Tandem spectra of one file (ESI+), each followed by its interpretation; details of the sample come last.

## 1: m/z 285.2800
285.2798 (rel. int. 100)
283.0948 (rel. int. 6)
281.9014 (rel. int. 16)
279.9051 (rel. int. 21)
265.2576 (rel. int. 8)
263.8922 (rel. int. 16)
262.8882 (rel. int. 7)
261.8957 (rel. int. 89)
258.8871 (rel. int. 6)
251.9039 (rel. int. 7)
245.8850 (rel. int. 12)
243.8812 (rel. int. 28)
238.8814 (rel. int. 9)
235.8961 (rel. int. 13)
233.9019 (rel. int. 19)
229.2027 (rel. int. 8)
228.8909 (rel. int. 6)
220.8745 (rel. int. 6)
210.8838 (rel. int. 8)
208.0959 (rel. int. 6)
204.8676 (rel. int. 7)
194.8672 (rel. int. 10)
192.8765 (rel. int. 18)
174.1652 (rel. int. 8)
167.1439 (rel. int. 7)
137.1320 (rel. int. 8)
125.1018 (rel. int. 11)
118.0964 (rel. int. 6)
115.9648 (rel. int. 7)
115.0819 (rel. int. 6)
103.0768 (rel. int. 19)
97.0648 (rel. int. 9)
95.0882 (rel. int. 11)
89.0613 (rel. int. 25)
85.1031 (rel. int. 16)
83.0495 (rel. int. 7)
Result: The ion is C18H37O2+. This scan alone may not settle the call. Some main peaks are unassigned, so the spectrum may be mixed. Retention 11.5 min.

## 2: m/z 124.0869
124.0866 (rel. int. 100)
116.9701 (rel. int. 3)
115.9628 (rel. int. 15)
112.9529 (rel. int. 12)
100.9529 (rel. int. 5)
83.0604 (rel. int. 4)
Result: Best ion formula, uncertain: C6H10N3+. This scan alone may not settle the call. Retention 11.6 min.

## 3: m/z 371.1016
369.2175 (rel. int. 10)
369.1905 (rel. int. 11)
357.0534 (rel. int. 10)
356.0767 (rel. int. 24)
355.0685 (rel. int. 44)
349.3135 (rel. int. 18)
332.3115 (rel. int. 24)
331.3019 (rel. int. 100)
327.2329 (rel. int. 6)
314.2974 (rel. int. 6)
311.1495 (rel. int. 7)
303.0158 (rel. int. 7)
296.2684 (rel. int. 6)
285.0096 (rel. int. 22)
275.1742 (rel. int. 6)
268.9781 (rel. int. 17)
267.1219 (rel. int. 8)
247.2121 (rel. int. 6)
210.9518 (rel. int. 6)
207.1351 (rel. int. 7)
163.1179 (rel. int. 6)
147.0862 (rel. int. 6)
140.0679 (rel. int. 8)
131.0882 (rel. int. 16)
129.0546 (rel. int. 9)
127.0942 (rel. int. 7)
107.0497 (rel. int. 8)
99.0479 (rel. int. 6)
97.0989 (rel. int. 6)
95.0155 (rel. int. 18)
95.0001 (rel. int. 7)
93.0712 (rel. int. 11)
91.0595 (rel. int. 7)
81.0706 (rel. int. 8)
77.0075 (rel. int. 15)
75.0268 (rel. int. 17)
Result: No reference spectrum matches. Formula: undetermined. Retention 11.6 min.

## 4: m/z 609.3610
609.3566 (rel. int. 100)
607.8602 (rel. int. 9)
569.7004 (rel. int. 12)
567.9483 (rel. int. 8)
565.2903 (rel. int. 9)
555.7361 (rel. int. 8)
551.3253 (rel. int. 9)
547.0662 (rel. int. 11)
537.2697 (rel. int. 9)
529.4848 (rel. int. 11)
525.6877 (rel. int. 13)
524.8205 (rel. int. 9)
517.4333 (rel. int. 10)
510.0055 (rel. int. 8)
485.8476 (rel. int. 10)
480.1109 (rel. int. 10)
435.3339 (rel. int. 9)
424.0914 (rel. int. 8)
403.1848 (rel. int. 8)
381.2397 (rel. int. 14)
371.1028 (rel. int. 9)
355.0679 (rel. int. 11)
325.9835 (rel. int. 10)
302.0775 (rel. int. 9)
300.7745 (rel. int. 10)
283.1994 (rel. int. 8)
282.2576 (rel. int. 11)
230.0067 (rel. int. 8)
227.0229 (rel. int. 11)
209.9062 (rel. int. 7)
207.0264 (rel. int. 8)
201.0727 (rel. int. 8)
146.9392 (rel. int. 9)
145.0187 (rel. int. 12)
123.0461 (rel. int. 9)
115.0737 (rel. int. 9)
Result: Reads as siloxane background ion. This scan alone may not settle the call. Estimated probability 0.90. Retention 11.7 min.

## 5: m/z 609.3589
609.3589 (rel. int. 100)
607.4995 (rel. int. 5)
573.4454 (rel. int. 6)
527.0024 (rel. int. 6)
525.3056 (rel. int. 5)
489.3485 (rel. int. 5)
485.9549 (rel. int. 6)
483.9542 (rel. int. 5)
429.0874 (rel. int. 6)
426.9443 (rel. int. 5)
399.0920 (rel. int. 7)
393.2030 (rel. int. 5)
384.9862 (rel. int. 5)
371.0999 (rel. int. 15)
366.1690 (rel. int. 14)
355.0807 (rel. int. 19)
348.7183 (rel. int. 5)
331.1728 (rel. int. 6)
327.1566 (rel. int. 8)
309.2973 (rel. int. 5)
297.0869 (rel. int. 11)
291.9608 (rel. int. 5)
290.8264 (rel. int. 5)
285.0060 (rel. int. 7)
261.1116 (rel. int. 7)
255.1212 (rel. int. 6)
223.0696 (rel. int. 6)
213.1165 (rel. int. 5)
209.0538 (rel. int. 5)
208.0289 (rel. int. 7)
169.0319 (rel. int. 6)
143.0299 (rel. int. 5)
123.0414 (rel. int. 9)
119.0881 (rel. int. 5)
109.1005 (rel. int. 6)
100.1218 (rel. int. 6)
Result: Reads as siloxane background ion. This scan alone may not settle the call. Estimated probability 0.93. Retention 11.7 min.

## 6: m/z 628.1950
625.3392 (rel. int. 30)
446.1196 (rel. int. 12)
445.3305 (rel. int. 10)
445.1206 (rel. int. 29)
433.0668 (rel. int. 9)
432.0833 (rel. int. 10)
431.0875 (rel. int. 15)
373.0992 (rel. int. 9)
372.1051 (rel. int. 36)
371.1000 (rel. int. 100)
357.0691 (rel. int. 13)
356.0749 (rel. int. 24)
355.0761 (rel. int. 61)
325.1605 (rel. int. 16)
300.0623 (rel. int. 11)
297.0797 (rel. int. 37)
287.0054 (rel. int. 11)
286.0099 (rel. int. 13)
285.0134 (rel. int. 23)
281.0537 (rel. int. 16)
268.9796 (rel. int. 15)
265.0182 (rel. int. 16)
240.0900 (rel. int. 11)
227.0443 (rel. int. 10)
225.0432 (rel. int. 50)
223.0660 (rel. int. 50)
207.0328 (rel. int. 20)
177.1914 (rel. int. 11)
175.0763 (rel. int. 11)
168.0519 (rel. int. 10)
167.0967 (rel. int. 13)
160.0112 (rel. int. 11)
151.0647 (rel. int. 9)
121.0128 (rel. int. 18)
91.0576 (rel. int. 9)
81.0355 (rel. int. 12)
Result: Reads as siloxane background ion. This scan alone may not settle the call. Estimated probability 0.93. Retention 11.6 min.

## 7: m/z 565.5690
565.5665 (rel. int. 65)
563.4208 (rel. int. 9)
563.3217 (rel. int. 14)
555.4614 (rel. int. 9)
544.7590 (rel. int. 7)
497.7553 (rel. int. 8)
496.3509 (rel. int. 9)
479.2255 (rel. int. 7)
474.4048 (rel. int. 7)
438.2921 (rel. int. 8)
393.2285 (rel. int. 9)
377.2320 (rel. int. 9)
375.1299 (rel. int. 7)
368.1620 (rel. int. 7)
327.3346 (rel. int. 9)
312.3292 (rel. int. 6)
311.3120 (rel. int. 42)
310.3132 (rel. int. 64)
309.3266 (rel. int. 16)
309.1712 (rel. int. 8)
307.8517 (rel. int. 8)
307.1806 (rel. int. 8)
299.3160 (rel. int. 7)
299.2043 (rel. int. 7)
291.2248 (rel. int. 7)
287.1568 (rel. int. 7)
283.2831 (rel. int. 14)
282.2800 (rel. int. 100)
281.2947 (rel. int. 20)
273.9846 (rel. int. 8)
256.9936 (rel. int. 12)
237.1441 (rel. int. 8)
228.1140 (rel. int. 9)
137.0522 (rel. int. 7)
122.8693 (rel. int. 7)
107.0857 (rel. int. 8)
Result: Best ion formula, uncertain: C36H73N2O2+. This scan alone may not settle the call. Retention 11.4 min.

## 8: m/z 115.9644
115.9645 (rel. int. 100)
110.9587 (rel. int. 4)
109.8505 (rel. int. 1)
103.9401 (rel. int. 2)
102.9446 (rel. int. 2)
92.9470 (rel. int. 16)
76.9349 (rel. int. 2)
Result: Reads as inorganic or metal-containing ion. Estimated probability 0.80. Retention 11.2 min.

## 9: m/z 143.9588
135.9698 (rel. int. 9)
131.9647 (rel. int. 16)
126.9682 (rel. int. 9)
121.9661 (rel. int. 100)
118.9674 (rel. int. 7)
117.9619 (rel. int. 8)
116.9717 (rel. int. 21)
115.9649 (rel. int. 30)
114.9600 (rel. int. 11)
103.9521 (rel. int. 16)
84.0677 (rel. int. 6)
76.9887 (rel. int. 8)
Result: Reads as inorganic or metal-containing ion. Estimated probability 0.80. Retention 11.3 min.

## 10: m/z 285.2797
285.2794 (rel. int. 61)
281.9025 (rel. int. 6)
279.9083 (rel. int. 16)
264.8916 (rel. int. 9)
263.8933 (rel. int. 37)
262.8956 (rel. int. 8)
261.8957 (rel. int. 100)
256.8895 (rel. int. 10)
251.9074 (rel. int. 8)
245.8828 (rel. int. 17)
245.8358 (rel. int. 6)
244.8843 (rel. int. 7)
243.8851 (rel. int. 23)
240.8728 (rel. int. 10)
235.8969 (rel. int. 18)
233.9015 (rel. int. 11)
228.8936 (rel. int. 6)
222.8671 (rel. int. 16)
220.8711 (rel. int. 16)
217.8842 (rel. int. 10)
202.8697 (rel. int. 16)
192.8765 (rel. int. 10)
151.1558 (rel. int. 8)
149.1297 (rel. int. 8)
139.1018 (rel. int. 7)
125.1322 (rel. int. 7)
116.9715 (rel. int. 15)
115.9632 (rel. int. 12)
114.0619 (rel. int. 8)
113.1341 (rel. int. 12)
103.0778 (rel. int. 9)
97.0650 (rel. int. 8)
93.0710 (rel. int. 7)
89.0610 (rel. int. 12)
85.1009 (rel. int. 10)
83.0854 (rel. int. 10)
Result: The ion is C18H37O2+. This scan alone may not settle the call. Some main peaks are unassigned, so the spectrum may be mixed. Retention 11.5 min.

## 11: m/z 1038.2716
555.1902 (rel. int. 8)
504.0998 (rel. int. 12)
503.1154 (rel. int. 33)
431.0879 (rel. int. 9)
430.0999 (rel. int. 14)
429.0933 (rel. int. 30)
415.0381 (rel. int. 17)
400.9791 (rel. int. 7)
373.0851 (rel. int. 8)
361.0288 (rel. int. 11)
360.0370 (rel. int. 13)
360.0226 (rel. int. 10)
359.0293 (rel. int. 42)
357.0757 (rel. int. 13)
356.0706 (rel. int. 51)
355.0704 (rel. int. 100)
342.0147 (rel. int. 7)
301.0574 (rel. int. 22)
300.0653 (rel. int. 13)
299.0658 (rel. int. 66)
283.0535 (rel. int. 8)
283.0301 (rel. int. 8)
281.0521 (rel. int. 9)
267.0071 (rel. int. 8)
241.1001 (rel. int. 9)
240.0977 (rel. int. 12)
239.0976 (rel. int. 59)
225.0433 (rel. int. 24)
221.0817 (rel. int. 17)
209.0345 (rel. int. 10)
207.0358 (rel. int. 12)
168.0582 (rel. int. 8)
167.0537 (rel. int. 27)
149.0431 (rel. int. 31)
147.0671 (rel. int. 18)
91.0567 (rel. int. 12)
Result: Reads as siloxane background ion. Estimated probability 0.95. Retention 11.6 min.

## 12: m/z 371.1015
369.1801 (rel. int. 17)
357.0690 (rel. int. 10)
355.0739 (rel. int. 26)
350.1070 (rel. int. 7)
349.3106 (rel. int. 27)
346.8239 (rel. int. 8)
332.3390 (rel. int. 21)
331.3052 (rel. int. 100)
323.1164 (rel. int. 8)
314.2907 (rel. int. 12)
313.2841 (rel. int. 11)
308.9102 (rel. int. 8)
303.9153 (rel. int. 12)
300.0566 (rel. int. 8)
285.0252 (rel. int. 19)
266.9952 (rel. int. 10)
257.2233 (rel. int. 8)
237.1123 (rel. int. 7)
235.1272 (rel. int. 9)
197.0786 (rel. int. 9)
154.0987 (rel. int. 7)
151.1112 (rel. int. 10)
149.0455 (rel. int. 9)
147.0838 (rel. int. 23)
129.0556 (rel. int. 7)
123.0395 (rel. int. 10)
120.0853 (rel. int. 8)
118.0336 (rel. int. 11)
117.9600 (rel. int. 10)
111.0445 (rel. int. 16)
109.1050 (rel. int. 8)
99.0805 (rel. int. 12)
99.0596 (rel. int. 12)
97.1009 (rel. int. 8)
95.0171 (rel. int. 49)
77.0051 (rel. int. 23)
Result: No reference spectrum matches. Formula: undetermined. Retention 11.5 min.

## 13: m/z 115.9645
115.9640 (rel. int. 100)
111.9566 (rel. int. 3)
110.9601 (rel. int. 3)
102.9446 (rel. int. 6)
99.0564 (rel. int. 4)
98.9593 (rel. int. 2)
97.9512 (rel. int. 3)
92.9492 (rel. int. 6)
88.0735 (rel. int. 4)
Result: Reads as inorganic or metal-containing ion. Estimated probability 0.65. Retention 11.2 min.

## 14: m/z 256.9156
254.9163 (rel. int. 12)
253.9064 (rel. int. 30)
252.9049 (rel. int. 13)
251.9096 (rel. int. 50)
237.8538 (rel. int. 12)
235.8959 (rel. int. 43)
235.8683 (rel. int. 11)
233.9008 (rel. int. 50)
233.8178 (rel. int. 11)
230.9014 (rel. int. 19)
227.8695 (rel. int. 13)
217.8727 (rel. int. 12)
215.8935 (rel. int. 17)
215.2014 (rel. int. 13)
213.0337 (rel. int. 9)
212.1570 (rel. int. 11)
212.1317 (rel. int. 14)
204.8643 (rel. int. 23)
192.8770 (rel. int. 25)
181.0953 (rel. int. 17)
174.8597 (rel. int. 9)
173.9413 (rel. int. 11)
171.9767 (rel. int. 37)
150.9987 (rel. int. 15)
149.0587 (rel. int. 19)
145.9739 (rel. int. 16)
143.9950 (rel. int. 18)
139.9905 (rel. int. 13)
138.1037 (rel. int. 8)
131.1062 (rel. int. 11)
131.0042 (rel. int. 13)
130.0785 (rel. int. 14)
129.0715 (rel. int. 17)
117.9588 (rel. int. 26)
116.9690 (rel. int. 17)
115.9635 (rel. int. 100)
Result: Reads as inorganic or metal-containing ion. Estimated probability 0.65. Retention 11.2 min.

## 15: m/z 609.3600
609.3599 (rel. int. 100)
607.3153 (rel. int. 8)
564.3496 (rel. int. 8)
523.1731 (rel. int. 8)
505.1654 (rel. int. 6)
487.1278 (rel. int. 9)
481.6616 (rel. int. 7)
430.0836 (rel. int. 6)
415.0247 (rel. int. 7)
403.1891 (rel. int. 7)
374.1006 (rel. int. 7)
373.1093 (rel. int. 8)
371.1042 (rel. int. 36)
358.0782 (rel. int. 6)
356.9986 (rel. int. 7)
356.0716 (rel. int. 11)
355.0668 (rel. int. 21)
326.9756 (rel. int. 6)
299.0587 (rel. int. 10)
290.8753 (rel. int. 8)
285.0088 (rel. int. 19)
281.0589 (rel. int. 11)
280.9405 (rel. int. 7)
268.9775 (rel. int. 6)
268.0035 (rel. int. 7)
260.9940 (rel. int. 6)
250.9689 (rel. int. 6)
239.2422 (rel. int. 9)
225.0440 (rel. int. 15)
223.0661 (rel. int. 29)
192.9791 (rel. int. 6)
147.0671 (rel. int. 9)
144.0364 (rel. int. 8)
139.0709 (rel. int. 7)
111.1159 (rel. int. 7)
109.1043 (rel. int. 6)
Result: Reads as siloxane background ion. This scan alone may not settle the call. Estimated probability 0.93. Retention 11.6 min.

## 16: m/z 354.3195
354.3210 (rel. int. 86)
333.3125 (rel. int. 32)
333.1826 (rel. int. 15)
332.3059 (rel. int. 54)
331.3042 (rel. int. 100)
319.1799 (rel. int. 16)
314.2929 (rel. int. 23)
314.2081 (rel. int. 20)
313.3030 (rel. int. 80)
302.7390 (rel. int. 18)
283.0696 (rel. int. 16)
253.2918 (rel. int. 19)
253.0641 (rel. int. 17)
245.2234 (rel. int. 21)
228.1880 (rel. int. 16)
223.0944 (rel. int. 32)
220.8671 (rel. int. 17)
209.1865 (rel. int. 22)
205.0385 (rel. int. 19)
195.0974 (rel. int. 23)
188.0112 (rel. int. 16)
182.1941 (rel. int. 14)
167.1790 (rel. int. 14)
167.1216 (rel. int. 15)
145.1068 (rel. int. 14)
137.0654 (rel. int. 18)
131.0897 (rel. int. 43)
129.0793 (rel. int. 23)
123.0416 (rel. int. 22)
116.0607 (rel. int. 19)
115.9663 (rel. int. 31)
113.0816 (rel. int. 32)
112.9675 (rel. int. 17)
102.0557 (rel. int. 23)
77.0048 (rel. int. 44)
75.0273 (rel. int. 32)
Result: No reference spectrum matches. Formula: undetermined. Retention 11.5 min.

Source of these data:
Acquired on: maXis 4G
Study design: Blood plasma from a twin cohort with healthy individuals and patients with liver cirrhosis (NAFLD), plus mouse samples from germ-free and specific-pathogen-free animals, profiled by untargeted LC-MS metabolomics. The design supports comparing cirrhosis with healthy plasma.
Run type: blank
Project: Nobel twin study blood plasma
Tags: blood, serum, twins, NAFLD, Cirrhosis
MassIVE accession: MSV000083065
